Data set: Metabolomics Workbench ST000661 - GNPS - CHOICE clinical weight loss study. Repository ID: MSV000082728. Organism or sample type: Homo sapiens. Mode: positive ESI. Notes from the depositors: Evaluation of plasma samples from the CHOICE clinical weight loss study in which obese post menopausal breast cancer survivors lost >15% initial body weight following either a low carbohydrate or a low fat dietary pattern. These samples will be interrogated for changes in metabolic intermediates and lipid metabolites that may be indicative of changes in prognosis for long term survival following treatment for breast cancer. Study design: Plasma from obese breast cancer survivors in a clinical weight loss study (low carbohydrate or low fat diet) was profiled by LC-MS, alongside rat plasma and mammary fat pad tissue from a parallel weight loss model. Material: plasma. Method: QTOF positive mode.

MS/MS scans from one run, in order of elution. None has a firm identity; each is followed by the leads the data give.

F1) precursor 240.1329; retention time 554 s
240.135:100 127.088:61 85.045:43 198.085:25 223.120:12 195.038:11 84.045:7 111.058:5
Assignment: Low-mass fragments fit 127.088 C6H11N2O+, 84.045 C4H6NO+.

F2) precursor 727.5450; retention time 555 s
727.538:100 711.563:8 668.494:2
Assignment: Tentative composition C47H76KO3+. This ion alone may not settle the call.

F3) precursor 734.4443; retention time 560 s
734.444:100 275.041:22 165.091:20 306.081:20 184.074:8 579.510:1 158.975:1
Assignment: Ranked ion formulas (unconfirmed): C40H64NO11+, score 0.29.

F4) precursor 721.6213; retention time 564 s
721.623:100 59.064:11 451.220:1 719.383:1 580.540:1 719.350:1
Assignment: Tentative composition C47H81N2O3+. This ion alone may not settle the call.

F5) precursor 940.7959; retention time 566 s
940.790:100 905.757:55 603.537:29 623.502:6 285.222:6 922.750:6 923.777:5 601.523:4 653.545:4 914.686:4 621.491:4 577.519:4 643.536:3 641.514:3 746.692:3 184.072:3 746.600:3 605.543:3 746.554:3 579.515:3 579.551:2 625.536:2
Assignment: Tentative composition C59H106NO7+.
Fragment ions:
- 940.790 C59H106NO7+ precursor
- 923.777 C59H103O7+ (NH3 lost)
- 905.757 C59H101O6+ (H2O + NH3 lost)
- 746.692 C44H92NO7+
- 641.514 C41H69O5+
- 623.502 C41H67O4+
- 603.537 C39H71O4+
- 601.523 C39H69O4+
- 579.551 C41H71O+
- 579.515 C40H67O2+
- 577.519 C37H69O4+
- 285.222 C20H29O+

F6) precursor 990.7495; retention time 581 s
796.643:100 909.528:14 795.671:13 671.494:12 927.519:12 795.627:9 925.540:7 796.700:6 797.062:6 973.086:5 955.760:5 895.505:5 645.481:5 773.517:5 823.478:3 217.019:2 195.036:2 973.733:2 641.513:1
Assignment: Tentative composition C65H100NO6+. A better scan would help confirm this. (p = 0.71).
Fragment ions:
- 796.700 C55H90NO2+
- 795.671 C55H87O3+
- 795.627 C54H83O4+
- 671.494 C44H65NO4+•

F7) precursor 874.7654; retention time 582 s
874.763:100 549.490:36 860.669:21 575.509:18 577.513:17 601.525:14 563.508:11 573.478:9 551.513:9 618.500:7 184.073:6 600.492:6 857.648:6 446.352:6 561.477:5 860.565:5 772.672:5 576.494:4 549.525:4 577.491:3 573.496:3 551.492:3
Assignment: Tentative composition C58H100NO4+. This ion alone may not settle the call. (p = 0.72).
Fragment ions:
- 874.763 C58H100NO4+ precursor
- 772.672 C56H86N+
- 618.500 C42H66O3+•
- 601.525 C42H67NO+•
- 600.492 C42H64O2+•
- 576.494 C40H64O2+•
- 575.509 C40H65NO+•
- 573.478 C36H63NO4+•
- 561.477 C35H63NO4+•
- 549.525 C36H69O3+
- 549.490 C35H65O4+
- 446.352 C32H46O+•
- 184.073 C9H12O4+•

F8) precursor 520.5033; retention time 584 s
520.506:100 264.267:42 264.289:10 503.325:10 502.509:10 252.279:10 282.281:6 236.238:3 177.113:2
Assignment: Ion C34H66NO2+, likely [M+H-H2O]+ of C34H67NO3; structure open. Class: Sphingolipids. A better scan would help confirm this. (p = 0.90).
Fragment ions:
- 520.506 C34H66NO2+ precursor
- 282.281 C18H36NO+
- 264.267 C18H34N+
- 236.238 C16H30N+

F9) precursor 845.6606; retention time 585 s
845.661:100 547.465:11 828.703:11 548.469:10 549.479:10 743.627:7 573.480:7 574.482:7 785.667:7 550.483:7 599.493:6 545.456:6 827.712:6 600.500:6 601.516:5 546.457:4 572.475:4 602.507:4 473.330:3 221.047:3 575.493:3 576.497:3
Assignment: Tentative composition C53H90NaO6+. This ion alone may not settle the call.

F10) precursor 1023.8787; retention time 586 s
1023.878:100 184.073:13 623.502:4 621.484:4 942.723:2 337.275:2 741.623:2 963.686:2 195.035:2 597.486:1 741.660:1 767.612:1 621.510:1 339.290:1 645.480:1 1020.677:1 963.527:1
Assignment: Tentative composition C61H120N2O7P+.
Fragment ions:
- 1023.878 C61H120N2O7P+ precursor
- 767.612 C44H84N2O6P+
- 741.623 C43H86N2O5P+
- 339.290 C21H39O3+
- 184.073 C5H15NO4P+

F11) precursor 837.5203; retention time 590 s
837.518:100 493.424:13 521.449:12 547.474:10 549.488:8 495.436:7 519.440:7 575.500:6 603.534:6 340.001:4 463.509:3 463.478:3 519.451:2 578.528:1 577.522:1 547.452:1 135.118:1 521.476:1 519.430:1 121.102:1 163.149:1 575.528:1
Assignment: Low-mass fragments fit 163.149 C12H19+, 135.118 C10H15+, 121.102 C9H13+.

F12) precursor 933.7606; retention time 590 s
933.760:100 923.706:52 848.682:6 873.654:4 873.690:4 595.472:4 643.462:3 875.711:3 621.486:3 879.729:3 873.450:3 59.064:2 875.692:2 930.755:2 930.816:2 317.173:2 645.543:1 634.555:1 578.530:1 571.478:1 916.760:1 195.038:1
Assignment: Tentative composition C59H101N2O6+. This ion alone may not settle the call.

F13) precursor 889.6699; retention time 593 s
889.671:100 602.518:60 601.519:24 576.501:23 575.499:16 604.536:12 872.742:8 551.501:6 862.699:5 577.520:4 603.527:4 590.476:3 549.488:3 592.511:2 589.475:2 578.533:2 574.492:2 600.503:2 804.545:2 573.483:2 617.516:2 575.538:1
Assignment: Tentative composition C55H94KO6+.
Fragment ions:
- 889.671 C55H94KO6+ precursor
- 604.536 C41H73K+•
- 602.518 C41H71K+•
- 601.519 C39H69O4+
- 577.520 C37H69O4+
- 576.501 C39H69K+•
- 575.499 C39H68K+
- 551.501 C35H67O4+
- 549.488 C35H65O4+

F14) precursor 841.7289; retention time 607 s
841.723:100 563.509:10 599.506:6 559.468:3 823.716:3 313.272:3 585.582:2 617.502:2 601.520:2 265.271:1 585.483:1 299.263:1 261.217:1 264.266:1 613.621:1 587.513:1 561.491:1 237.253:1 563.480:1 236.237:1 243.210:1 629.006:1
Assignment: Tentative composition C54H97O6+. A better scan would help confirm this.

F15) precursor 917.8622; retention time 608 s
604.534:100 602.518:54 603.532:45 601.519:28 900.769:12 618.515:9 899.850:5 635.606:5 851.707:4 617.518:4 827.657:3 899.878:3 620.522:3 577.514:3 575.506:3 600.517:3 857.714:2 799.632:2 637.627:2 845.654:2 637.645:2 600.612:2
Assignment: Tentative composition C59H114NO5+. What was isolated is the M+1 isotope of that ion. (p = 0.70)
